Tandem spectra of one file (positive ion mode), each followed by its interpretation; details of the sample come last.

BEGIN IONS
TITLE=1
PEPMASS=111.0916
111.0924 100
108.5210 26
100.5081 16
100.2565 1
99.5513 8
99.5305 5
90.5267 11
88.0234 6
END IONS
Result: Ion formula probably C6H11N2+. A better scan would help confirm this. RT = 598 s

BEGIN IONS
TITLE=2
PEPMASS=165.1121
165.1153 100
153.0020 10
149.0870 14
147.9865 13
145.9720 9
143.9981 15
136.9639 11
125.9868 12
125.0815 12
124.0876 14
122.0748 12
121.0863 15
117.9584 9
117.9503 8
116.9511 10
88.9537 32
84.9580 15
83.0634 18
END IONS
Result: Ion formula probably C8H13N4+. A better scan would help confirm this. Some main peaks are unassigned, so the spectrum may be mixed. RT = 598 s

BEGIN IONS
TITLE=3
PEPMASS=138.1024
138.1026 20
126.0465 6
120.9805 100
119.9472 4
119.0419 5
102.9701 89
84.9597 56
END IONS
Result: Ion C7H12N3+, likely [M+H]+ of C7H11N3; structure open. Some main peaks are unassigned, so the spectrum may be mixed. RT = 598 s

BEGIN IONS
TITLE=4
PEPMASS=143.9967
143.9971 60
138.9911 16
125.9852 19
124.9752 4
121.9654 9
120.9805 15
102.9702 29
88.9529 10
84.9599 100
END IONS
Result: Likely inorganic or metal-containing ion. RT = 599 s

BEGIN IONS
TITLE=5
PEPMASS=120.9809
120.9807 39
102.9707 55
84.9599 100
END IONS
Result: Mass differences fit H2O to 102.9707, 2 H2O to 84.9599. No confident formula. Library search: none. RT = 599 s

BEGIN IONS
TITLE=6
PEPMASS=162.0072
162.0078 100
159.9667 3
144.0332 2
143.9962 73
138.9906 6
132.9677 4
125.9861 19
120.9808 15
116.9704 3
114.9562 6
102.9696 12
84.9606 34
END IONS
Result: Likely inorganic or metal-containing ion. RT = 600 s

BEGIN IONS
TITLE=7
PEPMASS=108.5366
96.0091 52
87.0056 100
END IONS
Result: Likely inorganic or metal-containing ion. A better scan would help confirm this. RT = 600 s

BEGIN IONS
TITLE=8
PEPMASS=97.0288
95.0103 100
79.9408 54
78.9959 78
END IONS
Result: Ion formula probably C5H5O2+. RT = 601 s

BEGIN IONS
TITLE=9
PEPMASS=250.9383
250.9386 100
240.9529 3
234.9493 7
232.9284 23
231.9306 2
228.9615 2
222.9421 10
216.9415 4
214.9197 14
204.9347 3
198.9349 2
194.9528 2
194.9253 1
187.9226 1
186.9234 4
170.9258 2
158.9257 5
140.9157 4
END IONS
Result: Likely inorganic or metal-containing ion. RT = 601 s

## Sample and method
Organism: Homo sapiens
Acquired on: maXis
Study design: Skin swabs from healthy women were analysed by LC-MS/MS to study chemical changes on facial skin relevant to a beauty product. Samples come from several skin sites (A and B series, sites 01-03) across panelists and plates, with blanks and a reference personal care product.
Clinical group: healthy
Extract: ethanol-water 1:1
Material: facial skin swab
Method: C18 reverse phase, ESI positive, maXis
Title: Shiseido skin samples
Keywords: skin, beauty products
Repository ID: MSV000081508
